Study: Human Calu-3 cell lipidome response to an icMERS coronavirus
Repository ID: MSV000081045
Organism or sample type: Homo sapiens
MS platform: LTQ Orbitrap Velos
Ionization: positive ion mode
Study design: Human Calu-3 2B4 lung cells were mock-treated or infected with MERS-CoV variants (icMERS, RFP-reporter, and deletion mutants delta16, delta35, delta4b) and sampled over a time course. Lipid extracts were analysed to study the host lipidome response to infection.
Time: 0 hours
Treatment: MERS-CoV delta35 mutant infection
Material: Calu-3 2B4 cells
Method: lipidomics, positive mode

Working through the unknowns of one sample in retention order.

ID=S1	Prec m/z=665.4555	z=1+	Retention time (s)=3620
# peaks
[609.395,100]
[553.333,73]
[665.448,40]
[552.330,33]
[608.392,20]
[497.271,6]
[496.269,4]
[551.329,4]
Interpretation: Mass differences fit C4H8 to 609.395. Candidate ion formulas, none certain: C38H65O9+ 0.19. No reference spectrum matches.

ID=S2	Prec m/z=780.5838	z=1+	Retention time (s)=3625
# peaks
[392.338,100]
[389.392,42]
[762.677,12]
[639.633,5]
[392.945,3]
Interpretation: Composition C45H83NO7P+; not identified further. This scan alone may not settle the call.

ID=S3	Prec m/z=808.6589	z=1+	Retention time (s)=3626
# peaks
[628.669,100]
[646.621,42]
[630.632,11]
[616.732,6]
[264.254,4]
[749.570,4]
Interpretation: Composition C48H90NO8+; not identified further. This scan alone may not settle the call.

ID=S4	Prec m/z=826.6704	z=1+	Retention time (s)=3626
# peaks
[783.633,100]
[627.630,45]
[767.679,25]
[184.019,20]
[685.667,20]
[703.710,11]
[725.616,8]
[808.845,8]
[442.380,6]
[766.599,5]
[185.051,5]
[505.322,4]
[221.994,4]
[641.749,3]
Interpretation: A weak lead: HexCer 42:1;O4, C48H93NO10, [M+H-H2O]+. This scan alone may not settle the call. Estimated probability 0.66.
Peaks:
  783.633: C46H87O9+
  685.667: C43H89O5+
  627.630: C43H81NO+•

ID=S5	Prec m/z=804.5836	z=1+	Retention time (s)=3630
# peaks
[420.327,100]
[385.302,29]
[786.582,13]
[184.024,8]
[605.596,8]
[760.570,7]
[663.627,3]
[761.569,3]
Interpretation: Composition C47H83NO7P+; not identified further. This scan alone may not settle the call.

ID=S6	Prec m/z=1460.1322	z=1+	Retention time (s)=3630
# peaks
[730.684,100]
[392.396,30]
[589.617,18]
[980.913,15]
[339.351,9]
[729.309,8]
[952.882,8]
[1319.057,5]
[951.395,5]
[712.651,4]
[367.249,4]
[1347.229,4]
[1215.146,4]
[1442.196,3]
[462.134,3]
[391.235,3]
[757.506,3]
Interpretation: Ion formula probably C82H161N2O14P2+. This ion alone may not settle the call. Much of the strong signal is not assigned to this ion.

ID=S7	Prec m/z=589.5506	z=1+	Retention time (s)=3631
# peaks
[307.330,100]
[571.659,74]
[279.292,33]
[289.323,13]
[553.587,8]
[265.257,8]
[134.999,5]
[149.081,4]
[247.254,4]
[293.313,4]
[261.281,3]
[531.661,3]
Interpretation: Composition C39H73O3+; not identified further. This scan alone may not settle the call. Much of the strong signal is not assigned to this ion.

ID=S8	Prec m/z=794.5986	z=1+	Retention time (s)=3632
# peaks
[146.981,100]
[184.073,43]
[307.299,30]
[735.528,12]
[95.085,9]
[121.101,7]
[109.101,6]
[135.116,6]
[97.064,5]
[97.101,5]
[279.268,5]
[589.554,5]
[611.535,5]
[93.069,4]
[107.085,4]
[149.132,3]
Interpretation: A weak lead: PC O-36:2, C44H86NO7P, [M+Na]+. Estimated probability 0.65.
Peaks:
  735.528: C41H77NaO7P+
  589.554: C39H73O3+
  307.299: C21H39O+
  279.268: C19H35O+
  146.981: C2H5NaO4P+
  135.116: C10H15+
  121.101: C9H13+
  109.101: C8H13+
  97.101: C7H13+
  97.064: C6H9O+
  95.085: C7H11+
  93.069: C7H9+

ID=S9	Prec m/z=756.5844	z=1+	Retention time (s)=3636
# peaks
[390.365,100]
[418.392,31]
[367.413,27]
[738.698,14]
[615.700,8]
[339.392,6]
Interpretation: Composition C43H83NO7P+; not identified further. This scan alone may not settle the call.

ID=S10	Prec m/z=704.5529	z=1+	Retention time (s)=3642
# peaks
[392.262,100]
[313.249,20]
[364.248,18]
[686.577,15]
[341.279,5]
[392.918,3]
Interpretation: Ion formula probably C39H79NO7P+. This scan alone may not settle the call.

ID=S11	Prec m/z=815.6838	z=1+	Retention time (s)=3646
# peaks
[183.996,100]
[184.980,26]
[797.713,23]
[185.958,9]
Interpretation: Ion formula probably C47H94N2O6P+. The selected precursor is its M+2 isotope peak.

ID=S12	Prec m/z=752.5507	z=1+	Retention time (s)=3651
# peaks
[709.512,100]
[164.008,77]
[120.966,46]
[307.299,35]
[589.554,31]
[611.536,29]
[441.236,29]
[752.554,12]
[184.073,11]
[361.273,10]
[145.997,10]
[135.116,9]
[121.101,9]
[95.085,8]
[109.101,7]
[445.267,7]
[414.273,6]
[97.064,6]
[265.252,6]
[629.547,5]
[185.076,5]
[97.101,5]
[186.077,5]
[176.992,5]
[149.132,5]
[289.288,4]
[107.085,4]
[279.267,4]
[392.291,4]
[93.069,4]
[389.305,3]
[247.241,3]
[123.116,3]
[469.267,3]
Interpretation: Mass differences fit C2H8NO4P to 611.536. Low-mass fragments fit 135.116 C10H15+, 121.101 C9H13+, 109.101 C8H13+, 97.101 C7H13+, 97.064 C6H9O+, 95.085 C7H11+. No confident formula. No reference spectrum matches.

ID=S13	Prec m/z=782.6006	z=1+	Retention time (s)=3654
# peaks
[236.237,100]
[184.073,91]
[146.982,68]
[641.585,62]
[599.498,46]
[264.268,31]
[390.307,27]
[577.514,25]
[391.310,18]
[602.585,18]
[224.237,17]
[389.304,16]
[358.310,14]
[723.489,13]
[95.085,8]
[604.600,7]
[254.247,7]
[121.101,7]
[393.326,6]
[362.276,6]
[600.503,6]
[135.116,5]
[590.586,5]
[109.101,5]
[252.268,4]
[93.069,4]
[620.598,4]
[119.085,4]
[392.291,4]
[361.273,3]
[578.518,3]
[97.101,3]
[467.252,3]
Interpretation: Ion formula probably C45H85NO7P+. Class: Glycerophospholipids. Estimated probability 0.84.
Peaks:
  641.585: C43H77O3+
  620.598: C40H78NO3+
  604.600: C40H78NO2+
  602.585: C40H76NO2+
  590.586: C39H76NO2+
  389.304: C25H41O3+
  358.310: C24H40NO+
  264.268: C18H34N+
  254.247: C16H32NO+
  252.268: C17H34N+
  236.237: C16H30N+
  224.237: C15H30N+
  184.073: C5H15NO4P+
  135.116: C10H15+
  121.101: C9H13+
  109.101: C8H13+
  95.085: C7H11+
  93.069: C7H9+

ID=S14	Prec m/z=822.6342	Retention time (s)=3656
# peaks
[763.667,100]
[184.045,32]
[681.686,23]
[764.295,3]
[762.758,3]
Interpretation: Ion formula probably C48H89NO7P+. This scan alone may not settle the call.

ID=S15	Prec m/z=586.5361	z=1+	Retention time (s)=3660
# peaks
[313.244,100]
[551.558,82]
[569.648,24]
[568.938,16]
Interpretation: Composition C35H72NO5+; not identified further. This scan alone may not settle the call. Much of the strong signal is not assigned to this ion.

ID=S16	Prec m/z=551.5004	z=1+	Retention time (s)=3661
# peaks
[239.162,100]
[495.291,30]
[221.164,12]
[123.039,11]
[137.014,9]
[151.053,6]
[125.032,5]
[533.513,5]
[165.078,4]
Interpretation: Ion formula probably C35H67O4+. This scan alone may not settle the call.
